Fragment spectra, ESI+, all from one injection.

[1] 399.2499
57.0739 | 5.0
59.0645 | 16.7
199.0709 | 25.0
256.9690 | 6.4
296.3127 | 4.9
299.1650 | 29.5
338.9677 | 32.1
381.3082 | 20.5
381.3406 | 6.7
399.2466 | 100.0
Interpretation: No confident formula. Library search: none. RT = 238 s

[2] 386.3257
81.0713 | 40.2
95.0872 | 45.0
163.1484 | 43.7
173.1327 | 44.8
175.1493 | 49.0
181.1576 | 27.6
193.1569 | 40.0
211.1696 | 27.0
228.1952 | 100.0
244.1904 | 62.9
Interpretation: Formula candidates: C22H44NO4+ (62% of fragment height). If right, neutral C22H43NO4, [M+H]+. Assuming C22H44NO4+: peaks explained: 244.1904 C13H26NO3+, 228.1952 C13H26NO2+, 211.1696 C13H23O2+, 175.1493 C13H19+, 173.1327 C13H17+, 163.1484 C12H19+. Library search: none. RT = 206 s

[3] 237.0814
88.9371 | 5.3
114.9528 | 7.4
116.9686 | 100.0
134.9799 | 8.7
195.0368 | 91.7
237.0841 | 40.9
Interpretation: Probably not a sample metabolite as such: calcium adduct ion, CaC8H21O3S+. RT = 447 s

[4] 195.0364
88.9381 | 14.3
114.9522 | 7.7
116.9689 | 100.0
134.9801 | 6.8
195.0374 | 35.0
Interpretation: Likely inorganic or metal-containing ion. RT = 536 s

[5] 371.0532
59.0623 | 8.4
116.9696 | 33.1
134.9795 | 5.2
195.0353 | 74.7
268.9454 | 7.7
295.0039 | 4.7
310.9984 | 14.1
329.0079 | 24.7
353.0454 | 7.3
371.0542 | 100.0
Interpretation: Likely metal adduct ion. RT = 519 s

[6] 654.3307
337.0245 | 4.6
393.0866 | 5.7 <C15H23O8P2+>
525.1790 | 14.8 <C25H35O8P2+>
581.2407 | 37.7 <C29H43O8P2+ (loss of C4H11N)>
637.3030 | 100.0 <C33H51O8P2+ (loss of NH3)>
654.3292 | 12.3 <C33H54NO8P2+ (precursor)>
Interpretation: Tentatively CC(C)(C)c1ccc(OP2(=O)OCC3(CO2)COP(=O)(Oc2ccc(C(C)(C)C)cc2C(C)(C)C)OC3)c(C(C)(C)C)c1 (C33H50O8P2, [M+NH4]+). RT = 161 s.
Chance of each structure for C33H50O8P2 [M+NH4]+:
- CC(C)(C)c1ccc(OP2(=O)OCC3(CO2)COP(=O)(Oc2ccc(C(C)(C)C)cc2C(C)(C)C)OC3)c(C(C)(C)C)c1 0.63
- something else 0.37

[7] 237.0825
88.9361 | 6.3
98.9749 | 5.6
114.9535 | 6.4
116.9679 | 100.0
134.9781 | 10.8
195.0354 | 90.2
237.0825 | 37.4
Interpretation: Probably not a sample metabolite as such: calcium adduct ion, CaC8H21O3S+. RT = 194 s

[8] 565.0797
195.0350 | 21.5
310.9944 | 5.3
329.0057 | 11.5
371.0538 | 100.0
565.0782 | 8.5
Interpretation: Formula candidates: C27H22N2O8PS+ (100% of fragment height). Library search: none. RT = 498 s

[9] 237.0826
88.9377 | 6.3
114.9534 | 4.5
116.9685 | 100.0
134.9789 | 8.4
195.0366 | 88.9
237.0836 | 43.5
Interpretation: Probably not a sample metabolite as such: calcium adduct ion, CaC8H21O3S+. RT = 529 s

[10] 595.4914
391.3604 | 9.3 <C26H47O2+>
401.1911 | 26.2
405.3708 | 15.0 <C27H49O2+>
435.3446 | 7.8 <C27H47O4+>
535.1870 | 11.5
542.4623 | 8.0
559.4698 | 53.2 <C36H63O4+ (loss of 2 H2O)>
560.4756 | 45.0
577.4806 | 100.0 <C36H65O5+ (loss of H2O)>
595.4879 | 58.1 <C36H67O6+ (precursor)>
Interpretation: Ion C36H67O6+, likely [M+H]+ of C36H66O6; structure open. A better scan would help confirm this. RT = 135 s.
Chance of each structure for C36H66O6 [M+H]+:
- CCCCCCC(O)CC=CCCCCCCC(C(=O)O)C(=CCC(O)CCCCCC)CCCCCCCC(=O)O 0.04
- CCCCCCC(O)CC=CCCCCCCC(C(=O)O)C(=CCCCCCCCCO)CCCCCCCC(=O)O 0.03
- something else 0.93

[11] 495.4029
379.0916 | 17.3
417.3788 | 22.6
431.3894 | 36.8 <C29H51O2+ (loss of CH2O2 + H2O)>
441.3489 | 27.9
441.3734 | 58.2 <C30H49O2+ (loss of 3 H2O)>
442.3556 | 14.0
459.3547 | 9.5
459.3780 | 67.2
477.3911 | 100.0 <C30H53O4+ (loss of H2O)>
495.4074 | 77.5 <C30H55O5+ (precursor)>
Interpretation: Tentative composition C30H55O5+. A better scan would help confirm this. RT = 125 s

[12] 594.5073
279.2314 | 5.4 <C18H31O2+>
391.3535 | 9.0
405.3730 | 7.8 <C27H49O2+>
523.4394 | 4.4
541.4567 | 17.8
559.4689 | 100.0 <C36H63O4+ (loss of H2O + NH3)>
577.4794 | 49.0 <C36H65O5+ (loss of NH3)>
Interpretation: Ion C36H68NO5+, likely [M+NH4]+ of C36H64O5; structure open. RT = 187 s

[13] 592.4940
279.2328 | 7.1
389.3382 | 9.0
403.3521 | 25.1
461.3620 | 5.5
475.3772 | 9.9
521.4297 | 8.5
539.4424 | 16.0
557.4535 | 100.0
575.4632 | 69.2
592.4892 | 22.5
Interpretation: Tentative composition C36H66NO5+. Another ion of the same compound would help confirm this. RT = 166 s

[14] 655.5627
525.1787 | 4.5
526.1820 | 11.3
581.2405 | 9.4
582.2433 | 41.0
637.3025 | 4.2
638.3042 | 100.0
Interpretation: Tentative composition C38H75N2O6+. Another ion of the same compound would help confirm this. Much of the strong signal is not assigned to this ion. RT = 166 s

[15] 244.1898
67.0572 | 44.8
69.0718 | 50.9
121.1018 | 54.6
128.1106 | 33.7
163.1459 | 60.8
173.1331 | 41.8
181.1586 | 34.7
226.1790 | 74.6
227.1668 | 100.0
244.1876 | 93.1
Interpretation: No confident formula. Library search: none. RT = 186 s

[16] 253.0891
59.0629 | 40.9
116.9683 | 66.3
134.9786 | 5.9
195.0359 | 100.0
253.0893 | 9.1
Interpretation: The ion is C9H17O8+. Possibly formed in the source. Much of the strong signal is not assigned to this ion. RT = 312 s

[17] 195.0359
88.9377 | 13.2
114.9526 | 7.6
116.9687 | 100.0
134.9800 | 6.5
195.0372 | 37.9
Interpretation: Likely inorganic or metal-containing ion. RT = 500 s

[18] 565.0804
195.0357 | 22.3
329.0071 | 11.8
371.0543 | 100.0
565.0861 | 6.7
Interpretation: Formula candidates: C27H22N2O8PS+ (100% of fragment height). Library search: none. RT = 524 s

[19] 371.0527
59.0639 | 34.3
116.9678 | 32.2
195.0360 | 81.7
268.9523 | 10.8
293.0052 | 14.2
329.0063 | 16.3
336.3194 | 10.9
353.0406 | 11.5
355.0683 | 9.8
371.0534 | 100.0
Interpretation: Likely metal adduct ion. A better scan would help confirm this. RT = 122 s

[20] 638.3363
335.1771 | 4.7
453.1224 | 6.6 <C21H27O7P2+>
509.1838 | 25.1 <C25H35O7P2+>
565.2453 | 17.8 <C29H43O7P2+ (loss of C4H11N)>
621.3095 | 100.0 <C33H51O7P2+ (loss of NH3)>
638.3342 | 16.8 <C33H54NO7P2+ (precursor)>
Interpretation: Tentative composition C33H54NO7P2+. RT = 310 s.
Chance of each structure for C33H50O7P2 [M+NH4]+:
- CC(C)(C)c1ccc(OP2OCC3(CO2)COP(=O)(Oc2ccc(C(C)(C)C)cc2C(C)(C)C)OC3)c(C(C)(C)C)c1 0.39
- something else 0.61

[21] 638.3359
223.0519 | 8.2 <C11H12O3P+>
271.2062 | 12.5 <C19H27O+>
279.1148 | 11.9 <C15H20O3P+>
335.1772 | 18.6
453.1212 | 15.9 <C21H27O7P2+>
509.1830 | 34.4 <C25H35O7P2+>
565.2451 | 46.8 <C29H43O7P2+ (loss of C4H11N)>
621.3073 | 100.0 <C33H51O7P2+ (loss of NH3)>
622.9421 | 6.4
638.3336 | 10.0 <C33H54NO7P2+ (precursor)>
Interpretation: Tentative composition C33H54NO7P2+. RT = 287 s.
Chance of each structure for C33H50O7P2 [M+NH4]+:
- CC(C)(C)c1ccc(OP2OCC3(CO2)COP(=O)(Oc2ccc(C(C)(C)C)cc2C(C)(C)C)OC3)c(C(C)(C)C)c1 0.39
- something else 0.61

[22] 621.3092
223.0512 | 6.3
271.2036 | 5.0
279.1142 | 6.9
335.1775 | 4.7
427.0102 | 4.3
433.1465 | 3.4
453.1247 | 10.6 <C21H27O7P2+>
509.1828 | 25.0 <C25H35O7P2+>
565.2434 | 24.0
621.3087 | 100.0 <C33H51O7P2+ (precursor)>
Interpretation: Tentative composition C33H51O7P2+. A better scan would help confirm this. RT = 313 s.
Chance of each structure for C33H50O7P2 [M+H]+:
- CC(C)(C)c1ccc(OP2OCC3(CO2)COP(=O)(Oc2ccc(C(C)(C)C)cc2C(C)(C)C)OC3)c(C(C)(C)C)c1 0.12
- CC(C)(C)c1ccc(OP2OCC3(CO2)COP(Oc2cc(O)c(C(C)(C)C)cc2C(C)(C)C)OC3)c(C(C)(C)C)c1 (in silico) 0.03
- something else 0.85

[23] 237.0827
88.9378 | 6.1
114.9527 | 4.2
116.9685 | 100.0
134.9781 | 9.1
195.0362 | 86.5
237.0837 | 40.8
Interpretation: Probably not a sample metabolite as such: calcium adduct ion, CaC8H21O3S+. RT = 516 s

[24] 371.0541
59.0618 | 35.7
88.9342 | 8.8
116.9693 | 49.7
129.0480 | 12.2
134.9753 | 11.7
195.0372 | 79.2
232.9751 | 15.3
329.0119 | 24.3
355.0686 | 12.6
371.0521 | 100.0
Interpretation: Likely metal adduct ion. A better scan would help confirm this. RT = 184 s

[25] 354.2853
59.0526 | 12.0
103.0750 | 45.2 <C5H11O2+>
163.1332 | 10.1 <C8H19O3+>
175.1335 | 30.7 <C9H19O3+>
233.9812 | 5.5
294.0007 | 6.0
319.2681 | 8.1
337.2166 | 7.5
337.3125 | 8.3
354.2864 | 100.0 <C17H40NO6+ (precursor)>
Interpretation: Ion C17H40NO6+, likely [M+NH4]+ of C17H36O6; structure open. A better scan would help confirm this. RT = 181 s.
Chance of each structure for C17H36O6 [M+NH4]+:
- CCCCOCCOCCOCOCCOCCOCCCC 0.13
- something else 0.87

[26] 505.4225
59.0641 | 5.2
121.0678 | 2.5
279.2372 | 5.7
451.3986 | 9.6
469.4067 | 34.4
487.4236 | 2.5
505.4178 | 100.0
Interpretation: Formula candidates: C32H57O4+ (35% of fragment height). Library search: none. RT = 166 s

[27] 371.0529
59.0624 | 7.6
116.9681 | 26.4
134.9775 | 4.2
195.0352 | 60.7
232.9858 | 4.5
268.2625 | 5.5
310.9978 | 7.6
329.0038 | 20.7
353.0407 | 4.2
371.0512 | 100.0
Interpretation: Likely metal adduct ion. RT = 498 s

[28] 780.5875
307.2990 | 2.3 <C21H39O+>
389.3043 | 55.2 <C25H41O3+>
392.2916 | 22.0 <C20H43NO4P+>
512.3105 | 3.8
639.5671 | 16.0
762.5771 | 2.2 <C45H81NO6P+ (loss of H2O)>
780.5857 | 100.0 <C45H83NO7P+ (precursor)>
Interpretation: A weak lead: PE O-40:5, C45H82NO7P, [M+H]+. RT = 465 s

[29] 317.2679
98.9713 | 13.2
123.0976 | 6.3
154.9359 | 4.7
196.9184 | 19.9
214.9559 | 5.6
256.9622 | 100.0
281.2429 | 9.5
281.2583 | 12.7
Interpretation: Tentative composition C18H37O4+. A better scan would help confirm this. Much of the strong signal is not assigned to this ion. RT = 186 s

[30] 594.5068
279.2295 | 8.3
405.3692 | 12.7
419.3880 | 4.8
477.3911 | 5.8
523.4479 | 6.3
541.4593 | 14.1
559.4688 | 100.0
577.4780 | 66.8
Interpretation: Tentative composition C36H68NO5+. Another ion of the same compound would help confirm this. RT = 200 s

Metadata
Organism or sample type: Homo sapiens
Study design: Fasted plasma from bipolar disorder patients and healthy controls was profiled by lipidomics after a 7-day diet journaling period. The aim is to find differences in lipid concentrations between bipolar and control subjects while correcting for diet, age, gender and medication.
Method: positive mode QTOF
Material: fasted plasma
Clinical group: healthy control
Dataset: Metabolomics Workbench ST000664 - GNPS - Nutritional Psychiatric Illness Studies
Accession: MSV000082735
